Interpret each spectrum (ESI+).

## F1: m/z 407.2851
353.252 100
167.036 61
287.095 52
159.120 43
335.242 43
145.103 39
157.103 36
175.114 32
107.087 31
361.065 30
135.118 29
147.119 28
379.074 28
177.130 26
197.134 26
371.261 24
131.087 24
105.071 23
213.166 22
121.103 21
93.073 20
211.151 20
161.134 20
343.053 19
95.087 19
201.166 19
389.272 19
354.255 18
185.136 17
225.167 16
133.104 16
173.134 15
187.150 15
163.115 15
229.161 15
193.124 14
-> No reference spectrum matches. No formula scored well. Precursor loses 3 H2O to 353.252. Eluted at 5.2 min.

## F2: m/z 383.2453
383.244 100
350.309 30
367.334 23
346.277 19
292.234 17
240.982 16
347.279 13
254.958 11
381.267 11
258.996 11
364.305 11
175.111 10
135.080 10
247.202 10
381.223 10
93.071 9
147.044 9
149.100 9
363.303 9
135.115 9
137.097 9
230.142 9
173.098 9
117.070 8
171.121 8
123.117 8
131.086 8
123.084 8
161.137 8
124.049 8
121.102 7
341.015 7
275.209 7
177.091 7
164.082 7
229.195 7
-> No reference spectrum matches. No formula scored well. Small ions: 137.097 C9H13O+, 131.086 C10H11+, 123.117 C9H15+, 121.102 C9H13+, 117.070 C9H9+. Eluted at 5.3 min.

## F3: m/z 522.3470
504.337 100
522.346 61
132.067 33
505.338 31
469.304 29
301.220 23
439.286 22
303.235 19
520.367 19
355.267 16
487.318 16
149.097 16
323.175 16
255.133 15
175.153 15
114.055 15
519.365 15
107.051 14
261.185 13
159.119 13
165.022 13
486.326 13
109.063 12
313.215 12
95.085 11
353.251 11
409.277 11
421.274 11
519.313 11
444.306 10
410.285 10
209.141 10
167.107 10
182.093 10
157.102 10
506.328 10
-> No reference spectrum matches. No formula scored well. Precursor loses H2O to 504.337, 2 H2O to 486.326. Small ions: 114.055 C5H8NO2+, 95.085 C7H11+. Eluted at 5.4 min.

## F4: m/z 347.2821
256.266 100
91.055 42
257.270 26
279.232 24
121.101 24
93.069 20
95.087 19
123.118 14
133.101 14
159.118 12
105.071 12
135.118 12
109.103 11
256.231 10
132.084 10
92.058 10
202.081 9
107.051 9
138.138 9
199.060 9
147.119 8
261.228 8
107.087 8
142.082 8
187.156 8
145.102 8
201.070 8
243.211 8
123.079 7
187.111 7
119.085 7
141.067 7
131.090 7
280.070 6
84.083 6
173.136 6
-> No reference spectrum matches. No formula scored well. Small ions: 133.101 C10H13+, 121.101 C9H13+, 119.085 C9H11+, 105.071 C8H9+, 93.069 C7H9+, 91.055 C7H7+. Eluted at 5.4 min.

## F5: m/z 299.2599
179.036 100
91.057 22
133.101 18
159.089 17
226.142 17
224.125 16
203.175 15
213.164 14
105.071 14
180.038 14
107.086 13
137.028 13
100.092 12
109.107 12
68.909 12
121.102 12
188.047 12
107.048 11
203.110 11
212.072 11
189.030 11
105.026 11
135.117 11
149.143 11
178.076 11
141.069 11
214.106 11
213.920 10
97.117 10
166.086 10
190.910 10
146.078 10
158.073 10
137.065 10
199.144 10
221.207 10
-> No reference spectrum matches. No formula scored well. Eluted at 5.5 min.

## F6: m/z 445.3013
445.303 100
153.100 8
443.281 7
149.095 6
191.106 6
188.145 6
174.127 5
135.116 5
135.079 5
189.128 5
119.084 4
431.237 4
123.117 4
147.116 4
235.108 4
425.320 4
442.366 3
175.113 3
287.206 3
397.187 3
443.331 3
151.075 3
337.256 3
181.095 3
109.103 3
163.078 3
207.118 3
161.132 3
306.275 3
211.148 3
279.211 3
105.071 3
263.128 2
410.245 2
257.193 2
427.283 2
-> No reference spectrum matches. No formula scored well. Small ions: 161.132 C12H17+, 147.116 C11H15+, 135.116 C10H15+, 123.117 C9H15+. Eluted at 6.0 min.

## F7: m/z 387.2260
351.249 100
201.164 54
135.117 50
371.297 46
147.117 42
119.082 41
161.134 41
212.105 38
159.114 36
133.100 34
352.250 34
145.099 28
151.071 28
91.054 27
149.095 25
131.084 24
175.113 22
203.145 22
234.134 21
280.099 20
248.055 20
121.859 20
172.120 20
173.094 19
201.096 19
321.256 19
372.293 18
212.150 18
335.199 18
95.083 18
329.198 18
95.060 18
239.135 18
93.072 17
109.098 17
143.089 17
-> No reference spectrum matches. No formula scored well. Precursor loses HCl to 351.249. Small ions: 147.117 C11H15+, 135.117 C10H15+, 133.100 C10H13+, 95.060 C5H7N2+, 91.054 C7H7+. Eluted at 6.4 min.

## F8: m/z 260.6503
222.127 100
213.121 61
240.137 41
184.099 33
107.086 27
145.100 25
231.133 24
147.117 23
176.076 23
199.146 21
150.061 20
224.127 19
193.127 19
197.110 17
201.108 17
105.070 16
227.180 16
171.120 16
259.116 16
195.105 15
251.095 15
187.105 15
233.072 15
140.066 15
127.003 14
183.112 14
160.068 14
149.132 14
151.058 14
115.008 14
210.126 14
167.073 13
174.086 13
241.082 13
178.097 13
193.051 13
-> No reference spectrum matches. No formula scored well. Eluted at 6.7 min.

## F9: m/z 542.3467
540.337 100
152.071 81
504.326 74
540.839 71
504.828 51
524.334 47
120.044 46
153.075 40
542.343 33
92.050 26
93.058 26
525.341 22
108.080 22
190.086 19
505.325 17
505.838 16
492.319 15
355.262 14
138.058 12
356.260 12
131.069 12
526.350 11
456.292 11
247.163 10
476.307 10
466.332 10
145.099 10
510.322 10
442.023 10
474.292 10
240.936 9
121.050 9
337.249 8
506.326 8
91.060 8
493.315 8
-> Best ion formula, uncertain: C32H48NO6+. A better scan would help confirm this. Eluted at 6.9 min.

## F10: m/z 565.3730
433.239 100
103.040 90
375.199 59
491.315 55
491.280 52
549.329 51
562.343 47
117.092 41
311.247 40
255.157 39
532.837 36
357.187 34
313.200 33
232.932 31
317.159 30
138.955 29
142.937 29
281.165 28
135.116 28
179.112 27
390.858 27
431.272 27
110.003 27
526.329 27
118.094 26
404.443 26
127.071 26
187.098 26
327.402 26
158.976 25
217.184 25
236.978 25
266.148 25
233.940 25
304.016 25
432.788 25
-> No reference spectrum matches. No formula scored well. Small ions: 117.092 C6H13O2+, 103.040 C4H7O3+. Eluted at 7.5 min.

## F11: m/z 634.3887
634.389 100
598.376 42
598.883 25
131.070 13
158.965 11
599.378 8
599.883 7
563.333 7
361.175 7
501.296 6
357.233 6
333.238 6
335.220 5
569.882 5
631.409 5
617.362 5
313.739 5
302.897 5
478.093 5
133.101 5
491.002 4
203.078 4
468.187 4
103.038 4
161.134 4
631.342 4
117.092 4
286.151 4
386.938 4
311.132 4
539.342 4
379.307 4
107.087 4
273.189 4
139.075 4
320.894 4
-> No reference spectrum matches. No formula scored well. Precursor loses NH3 to 617.362. Small ions: 133.101 C10H13+, 117.092 C6H13O2+, 103.038 C4H7O3+. Eluted at 7.6 min.

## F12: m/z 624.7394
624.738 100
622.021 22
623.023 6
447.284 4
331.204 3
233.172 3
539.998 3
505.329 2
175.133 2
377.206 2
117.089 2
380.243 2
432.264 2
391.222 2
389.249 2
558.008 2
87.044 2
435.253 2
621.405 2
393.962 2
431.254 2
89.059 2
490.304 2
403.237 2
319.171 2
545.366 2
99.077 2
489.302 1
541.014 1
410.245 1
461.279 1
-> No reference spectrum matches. No formula scored well. Small ions: 89.059 C4H9O2+, 87.044 C4H7O2+. Eluted at 9.4 min.

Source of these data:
Sample origin: Mus musculus
Mass spectrometer: maXis
Run details: time: day of treatment: d2; method: C18 reverse phase, positive ESI LC-MS/MS; treatment stage: Treatment; material: feces; treatment: GOS in drinking water
